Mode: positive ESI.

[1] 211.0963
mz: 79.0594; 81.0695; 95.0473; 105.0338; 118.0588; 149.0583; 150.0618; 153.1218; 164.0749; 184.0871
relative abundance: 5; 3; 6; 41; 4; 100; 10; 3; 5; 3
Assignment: Ion formula probably C11H15O4+. This spectrum alone may not be enough to confirm it. Elutes at 3.1 min.
Fragment ions: 149.0583 C9H9O2+ (C2H6O2 lost)
Chance of each structure for C11H14O4 [M+H]+: 2-(2-Hydroxyethoxy)ethyl benzoate, O=C(OCCOCCO)c1ccccc1: 53%; none of these: 47%

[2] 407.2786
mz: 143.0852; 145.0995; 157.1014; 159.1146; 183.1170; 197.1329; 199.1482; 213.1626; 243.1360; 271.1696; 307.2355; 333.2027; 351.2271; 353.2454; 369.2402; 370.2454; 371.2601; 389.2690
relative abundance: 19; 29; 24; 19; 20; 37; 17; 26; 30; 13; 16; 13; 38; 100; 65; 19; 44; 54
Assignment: Likely 3-alpha-7-beta-12-keto, CC(CCC(=O)O)C1CCC2C3C(O)CC4CC(O)CCC4(C)C3CC(=O)C12C or a close isomer (C24H38O5, [M+H]+). Elutes at 3.1 min.

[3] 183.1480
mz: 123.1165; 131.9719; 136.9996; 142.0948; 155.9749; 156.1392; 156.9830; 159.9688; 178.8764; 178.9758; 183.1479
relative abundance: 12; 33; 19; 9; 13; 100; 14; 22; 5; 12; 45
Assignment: The ion is C10H19N2O+. This scan alone may not settle the call. Elutes at 3.2 min.

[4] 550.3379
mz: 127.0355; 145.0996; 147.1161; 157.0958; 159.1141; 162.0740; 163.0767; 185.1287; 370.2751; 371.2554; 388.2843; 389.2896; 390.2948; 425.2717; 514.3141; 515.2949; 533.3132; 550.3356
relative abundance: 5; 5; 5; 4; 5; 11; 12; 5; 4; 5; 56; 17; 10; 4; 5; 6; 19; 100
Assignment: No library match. No confident formula. Precursor loses C6H10O5 to 388.2843. Fragments with one fitting formula: 147.1161 C11H15+, 145.0996 C11H13+. Elutes at 3.0 min.

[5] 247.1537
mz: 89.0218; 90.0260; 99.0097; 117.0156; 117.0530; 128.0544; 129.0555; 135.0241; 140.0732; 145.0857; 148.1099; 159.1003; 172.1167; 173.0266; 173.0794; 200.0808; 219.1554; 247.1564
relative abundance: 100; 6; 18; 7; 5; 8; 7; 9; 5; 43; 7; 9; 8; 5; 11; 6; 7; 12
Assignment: Ion formula probably C12H23O5+. This spectrum alone may not be enough to confirm it. Elutes at 3.4 min.
Fragment ions: 173.0794 C8H13O4+ (C4H10O lost); 159.1003 C8H15O3+ (C4H8O2 lost); 145.0857 C7H13O3+ (C5H10O2 lost); 117.0530 C5H9O3+ (C7H14O2 lost); 89.0218 C3H5O3+ (C9H18O2 lost)
Chance of each structure for C12H22O5 [M+H]+: 9-(3-hydroxypropoxy)-9-oxononanoic acid, O=C(O)CCCCCCCC(=O)OCCCO: 40%; none of these: 60%

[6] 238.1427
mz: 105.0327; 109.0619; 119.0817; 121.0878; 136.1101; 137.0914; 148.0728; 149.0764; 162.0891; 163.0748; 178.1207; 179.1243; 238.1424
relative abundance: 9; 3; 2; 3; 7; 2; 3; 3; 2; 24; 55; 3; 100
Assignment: Likely formula C13H19NO3 ([M+H]+, ion C13H20NO3+). Elutes at 3.3 min.
Fragment ions: 238.1424 C13H20NO3+ precursor; 178.1207 C11H16NO+ (C2H4O2 lost); 163.0748 C10H11O2+ (C3H9NO lost); 136.1101 C9H14N+ (C4H6O3 lost); 105.0327 C7H5O+ (C6H15NO2 lost)

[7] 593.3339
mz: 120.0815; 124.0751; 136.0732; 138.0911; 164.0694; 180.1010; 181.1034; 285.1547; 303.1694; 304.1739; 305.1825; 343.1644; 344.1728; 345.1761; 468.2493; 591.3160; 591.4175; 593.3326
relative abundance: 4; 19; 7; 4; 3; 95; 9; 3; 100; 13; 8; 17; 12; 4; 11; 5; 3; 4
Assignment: Tentatively Urobilinogen, CCC1=C(C)C(Cc2[nH]c(Cc3[nH]c(CC4NC(=O)C(C)=C4CC)c(C)c3CCC(=O)O)c(CCC(=O)O)c2C)NC1=O (C33H44N4O6, [M+H]+). Elutes at 3.3 min.
Fragment ions: 593.3326 C33H45N4O6+ precursor; 468.2493 C31H34NO3+ (C2H11N3O3 lost); 344.1728 C22H22N3O+; 305.1825 C17H25N2O3+; 303.1694 C17H23N2O3+; 180.1010 C10H14NO2+; 138.0911 C8H12NO+; 124.0751 C7H10NO+
Chance of each structure for C33H44N4O6 [M+H]+: Urobilinogen, CCC1=C(C)C(Cc2[nH]c(Cc3[nH]c(CC4NC(=O)C(C)=C4CC)c(C)c3CCC(=O)O)c(CCC(=O)O)c2C)NC1=O: 69%; CCC1=C(C)C(Cc2[nH]c(Cc3[nH]c(CC4NC(=O)C(CC)=C4C)c(C)c3CCC(=O)O)c(CCC(=O)O)c2C)NC1=O: 6%; none of these: 25%

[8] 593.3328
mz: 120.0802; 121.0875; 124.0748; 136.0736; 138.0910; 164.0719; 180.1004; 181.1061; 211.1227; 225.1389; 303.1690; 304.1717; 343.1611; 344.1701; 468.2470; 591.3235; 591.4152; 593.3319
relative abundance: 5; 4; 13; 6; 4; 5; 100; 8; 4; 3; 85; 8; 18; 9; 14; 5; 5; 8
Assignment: Tentatively Urobilinogen, CCC1=C(C)C(Cc2[nH]c(Cc3[nH]c(CC4NC(=O)C(C)=C4CC)c(C)c3CCC(=O)O)c(CCC(=O)O)c2C)NC1=O (C33H44N4O6, [M+H]+). Elutes at 3.3 min.
Fragment ions: 593.3319 C33H45N4O6+ precursor; 343.1611 C19H23N2O4+; 303.1690 C17H23N2O3+; 180.1004 C10H14NO2+; 138.0910 C8H12NO+; 124.0748 C7H10NO+; 120.0802 C8H10N+
Chance of each structure for C33H44N4O6 [M+H]+: Urobilinogen, CCC1=C(C)C(Cc2[nH]c(Cc3[nH]c(CC4NC(=O)C(C)=C4CC)c(C)c3CCC(=O)O)c(CCC(=O)O)c2C)NC1=O: 69%; CCC1=C(C)C(Cc2[nH]c(Cc3[nH]c(CC4NC(=O)C(CC)=C4C)c(C)c3CCC(=O)O)c(CCC(=O)O)c2C)NC1=O: 6%; none of these: 25%

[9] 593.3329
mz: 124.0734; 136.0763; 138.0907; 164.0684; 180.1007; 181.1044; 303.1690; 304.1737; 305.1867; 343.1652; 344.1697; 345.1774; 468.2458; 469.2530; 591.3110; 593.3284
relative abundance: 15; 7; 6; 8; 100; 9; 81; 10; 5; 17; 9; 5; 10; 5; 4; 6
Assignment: Tentatively Urobilinogen, CCC1=C(C)C(Cc2[nH]c(Cc3[nH]c(CC4NC(=O)C(C)=C4CC)c(C)c3CCC(=O)O)c(CCC(=O)O)c2C)NC1=O (C33H44N4O6, [M+H]+). Elutes at 3.3 min.
Fragment ions: 593.3284 C33H45N4O6+ precursor; 469.2530 C28H37O6+ (C5H8N4 lost); 468.2458 C26H34N3O5+ (C7H11NO lost); 345.1774 C19H25N2O4+; 305.1867 C22H25O+; 303.1690 C17H23N2O3+; 180.1007 C10H14NO2+; 164.0684 C9H10NO2+; 138.0907 C8H12NO+; 124.0734 C5H8N4+•
Chance of each structure for C33H44N4O6 [M+H]+: Urobilinogen, CCC1=C(C)C(Cc2[nH]c(Cc3[nH]c(CC4NC(=O)C(C)=C4CC)c(C)c3CCC(=O)O)c(CCC(=O)O)c2C)NC1=O: 69%; CCC1=C(C)C(Cc2[nH]c(Cc3[nH]c(CC4NC(=O)C(CC)=C4C)c(C)c3CCC(=O)O)c(CCC(=O)O)c2C)NC1=O: 6%; none of these: 25%

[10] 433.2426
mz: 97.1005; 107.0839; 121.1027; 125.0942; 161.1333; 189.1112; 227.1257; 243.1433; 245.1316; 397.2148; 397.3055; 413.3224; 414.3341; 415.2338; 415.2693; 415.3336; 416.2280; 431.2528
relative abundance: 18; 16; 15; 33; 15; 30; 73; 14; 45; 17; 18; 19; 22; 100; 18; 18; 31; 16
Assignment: Ion formula probably C21H37O9+. Elutes at 3.1 min.

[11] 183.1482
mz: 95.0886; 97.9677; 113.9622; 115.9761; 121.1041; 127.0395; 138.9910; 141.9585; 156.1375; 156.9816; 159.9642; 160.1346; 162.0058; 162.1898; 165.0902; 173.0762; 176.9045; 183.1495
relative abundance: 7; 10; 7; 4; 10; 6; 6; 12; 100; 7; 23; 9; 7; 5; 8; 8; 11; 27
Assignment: Likely formula C10H18N2O ([M+H]+, ion C10H19N2O+). This scan alone may not settle the call. Elutes at 3.2 min.
Fragment ions: 183.1495 C10H19N2O+ precursor; 156.1375 C9H18NO+ (HCN lost)

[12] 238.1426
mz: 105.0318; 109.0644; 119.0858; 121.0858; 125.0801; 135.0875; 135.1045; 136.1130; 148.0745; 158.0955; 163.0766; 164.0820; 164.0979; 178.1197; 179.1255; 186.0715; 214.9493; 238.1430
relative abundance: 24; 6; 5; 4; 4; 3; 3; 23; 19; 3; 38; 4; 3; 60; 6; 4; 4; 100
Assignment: Likely formula C13H19NO3 ([M+H]+, ion C13H20NO3+). Elutes at 3.2 min.

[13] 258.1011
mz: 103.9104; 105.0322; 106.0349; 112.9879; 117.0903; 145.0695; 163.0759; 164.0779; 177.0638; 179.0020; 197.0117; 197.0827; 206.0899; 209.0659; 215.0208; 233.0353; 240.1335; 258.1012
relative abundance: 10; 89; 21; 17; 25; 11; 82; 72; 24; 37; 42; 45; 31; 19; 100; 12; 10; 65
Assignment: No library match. No confident formula. Fragments with one fitting formula: 117.0903 C6H13O2+. Elutes at 3.0 min.

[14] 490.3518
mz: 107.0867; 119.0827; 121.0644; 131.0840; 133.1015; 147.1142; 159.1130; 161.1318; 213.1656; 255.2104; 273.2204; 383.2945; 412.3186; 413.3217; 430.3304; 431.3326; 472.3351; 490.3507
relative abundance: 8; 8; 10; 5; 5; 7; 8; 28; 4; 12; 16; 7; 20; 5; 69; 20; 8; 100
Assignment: The ion is C29H48NO5+. This scan alone may not settle the call. Elutes at 3.2 min.
Fragment ions: 490.3507 C29H48NO5+ precursor; 430.3304 C27H44NO3+ (C2H4O2 lost); 412.3186 C27H42NO2+ (C2H6O3 lost); 273.2204 C19H29O+; 255.2104 C19H27+; 161.1318 C12H17+; 131.0840 C10H11+; 121.0644 C8H9O+

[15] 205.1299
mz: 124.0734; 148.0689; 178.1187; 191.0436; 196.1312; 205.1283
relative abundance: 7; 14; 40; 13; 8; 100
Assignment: Ion formula probably C10H18N2NaO+. This scan alone may not settle the call. Elutes at 3.2 min.

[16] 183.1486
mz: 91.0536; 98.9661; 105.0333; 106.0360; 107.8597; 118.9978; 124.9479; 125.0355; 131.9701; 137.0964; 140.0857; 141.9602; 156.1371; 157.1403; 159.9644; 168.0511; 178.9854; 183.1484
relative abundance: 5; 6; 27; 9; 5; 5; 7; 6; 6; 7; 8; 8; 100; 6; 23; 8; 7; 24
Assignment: Likely formula C10H18N2O ([M+H]+, ion C10H19N2O+). This scan alone may not settle the call. Elutes at 3.1 min.
Fragment ions: 183.1484 C10H19N2O+ precursor; 156.1371 C9H18NO+ (HCN lost); 91.0536 C7H7+ (C3H12N2O lost)

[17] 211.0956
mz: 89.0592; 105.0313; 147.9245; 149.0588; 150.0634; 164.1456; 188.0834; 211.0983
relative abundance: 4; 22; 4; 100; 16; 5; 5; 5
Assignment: Tentatively 2-(2-Hydroxyethoxy)ethyl benzoate, O=C(OCCOCCO)c1ccccc1 (C11H14O4, [M+H]+). This spectrum alone may not be enough to confirm it. Elutes at 3.4 min.
Fragment ions: 149.0588 C9H9O2+ (C2H6O2 lost); 89.0592 C4H9O2+ (C7H6O2 lost)
Chance of each structure for C11H14O4 [M+H]+: 2-(2-Hydroxyethoxy)ethyl benzoate, O=C(OCCOCCO)c1ccccc1: 54%; none of these: 46%

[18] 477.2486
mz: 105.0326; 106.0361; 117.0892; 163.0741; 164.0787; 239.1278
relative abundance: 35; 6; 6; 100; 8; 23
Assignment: Likely formula C13H18O4 ([2M+H]+, ion C26H37O8+). Another ion of the same compound would help confirm this. Elutes at 3.0 min.
Fragment ions: 163.0741 C10H11O2+; 117.0892 C6H13O2+; 105.0326 C7H5O+

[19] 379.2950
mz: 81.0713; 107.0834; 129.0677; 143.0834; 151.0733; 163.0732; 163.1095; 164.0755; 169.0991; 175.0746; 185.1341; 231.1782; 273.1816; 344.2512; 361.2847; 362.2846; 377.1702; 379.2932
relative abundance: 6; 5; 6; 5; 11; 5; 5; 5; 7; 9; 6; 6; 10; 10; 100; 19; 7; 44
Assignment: Ion formula probably C22H39N2O3+. Elutes at 3.4 min.

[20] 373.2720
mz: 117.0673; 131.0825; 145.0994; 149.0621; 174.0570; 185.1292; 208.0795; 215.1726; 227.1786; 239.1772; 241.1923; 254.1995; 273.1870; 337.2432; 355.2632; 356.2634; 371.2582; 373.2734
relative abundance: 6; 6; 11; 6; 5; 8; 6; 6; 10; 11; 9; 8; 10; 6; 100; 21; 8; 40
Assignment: The ion is C24H37O3+. This scan alone may not settle the call. Elutes at 3.3 min.

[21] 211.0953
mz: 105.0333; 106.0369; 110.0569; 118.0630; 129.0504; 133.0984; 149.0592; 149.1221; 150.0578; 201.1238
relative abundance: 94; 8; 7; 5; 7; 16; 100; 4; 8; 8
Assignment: Ion formula probably C11H15O4+. This spectrum alone may not be enough to confirm it. Elutes at 3.4 min.
Fragment ions: 149.0592 C9H9O2+ (C2H6O2 lost); 105.0333 C7H5O+ (C4H10O3 lost)
Chance of each structure for C11H14O4 [M+H]+: 2-(2-Hydroxyethoxy)ethyl benzoate, O=C(OCCOCCO)c1ccccc1: 35%; none of these: 65%

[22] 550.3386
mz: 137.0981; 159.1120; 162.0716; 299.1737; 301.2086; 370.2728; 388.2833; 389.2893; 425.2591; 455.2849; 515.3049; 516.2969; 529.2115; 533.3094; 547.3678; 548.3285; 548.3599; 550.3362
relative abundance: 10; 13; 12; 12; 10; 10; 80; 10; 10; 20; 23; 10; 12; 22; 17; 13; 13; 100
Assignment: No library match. No confident formula. Precursor loses NH3 to 533.3094, C6H10O5 to 388.2833, C6H12O6 to 370.2728. Elutes at 3.1 min.

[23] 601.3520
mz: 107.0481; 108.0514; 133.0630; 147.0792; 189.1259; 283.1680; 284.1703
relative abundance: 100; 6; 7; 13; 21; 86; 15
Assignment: Ion formula probably C38H49O6+. Elutes at 3.3 min.
Fragment ions: 283.1680 C19H23O2+; 189.1259 C13H17O+; 147.0792 C10H11O+; 133.0630 C9H9O+; 107.0481 C7H7O+

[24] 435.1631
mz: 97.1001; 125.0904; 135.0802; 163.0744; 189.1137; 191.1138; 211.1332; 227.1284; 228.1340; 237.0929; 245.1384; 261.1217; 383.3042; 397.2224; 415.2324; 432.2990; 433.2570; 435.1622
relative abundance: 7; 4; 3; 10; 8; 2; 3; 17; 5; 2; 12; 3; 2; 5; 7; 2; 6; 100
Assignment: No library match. No confident formula. Fragments with one fitting formula: 135.0802 C9H11O+, 97.1001 C7H13+. Elutes at 3.0 min.

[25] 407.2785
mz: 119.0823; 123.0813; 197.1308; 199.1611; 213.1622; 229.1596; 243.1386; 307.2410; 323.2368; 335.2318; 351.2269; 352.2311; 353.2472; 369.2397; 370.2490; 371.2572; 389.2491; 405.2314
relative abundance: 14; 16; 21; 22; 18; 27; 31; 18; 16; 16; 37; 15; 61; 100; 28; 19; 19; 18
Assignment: The ion is C24H39O5+. Elutes at 3.1 min.

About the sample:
Species: Homo sapiens
Instrument: maXis
Material: feces (swab extract)
Extract: 90% ethanol
Project: AMG 500 09202016
Keywords: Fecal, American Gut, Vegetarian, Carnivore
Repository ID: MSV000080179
